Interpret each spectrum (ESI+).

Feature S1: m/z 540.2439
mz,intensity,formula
86.089,29,
130.045,12,
170.042,16,
199.069,17,
199.179,8,
216.096,44,C8H14N3O4+
227.065,13,C9H11N2O5+
244.094,10,
314.075,29,C8H17N3O8P+
329.185,19,
394.172,11,
442.267,100,C20H36N5O6+
443.270,16,
540.242,33,C20H39N5O10P+ (precursor)
Likely formula C20H38N5O10P ([M+H]+, ion C20H39N5O10P+). Estimated probability 0.82. RT = 62 s

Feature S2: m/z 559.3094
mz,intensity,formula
86.090,68,
101.066,41,
116.067,22,
212.102,27,C9H14N3O3+
217.117,17,C9H17N2O4+
230.112,39,C9H16N3O4+
325.189,31,C17H27NO5+•
343.197,33,
345.176,22,C14H25N4O6+
426.236,23,
444.249,100,
445.253,21,
541.304,44,
559.309,33,C24H43N6O9+ (precursor)
Likely formula C24H42N6O9 ([M+H]+, ion C24H43N6O9+). A better scan would help confirm this. Estimated probability 0.92. RT = 62 s

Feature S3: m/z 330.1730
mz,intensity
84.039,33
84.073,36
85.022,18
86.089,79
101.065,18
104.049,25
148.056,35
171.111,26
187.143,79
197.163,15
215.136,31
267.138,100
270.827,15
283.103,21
By mass alone: 104.049 C7H6N+. RT = 99 s

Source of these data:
Source given for the study: Homo sapiens
MS platform: maXis
Method: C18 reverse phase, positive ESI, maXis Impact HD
Material: culture supernatant
Strain: Enterococcus faecalis TX0104
Setting: aerobic
Medium: tryptic soy broth
Extract: SPE, 100% methanol elution
Dataset: HMP cultures full set
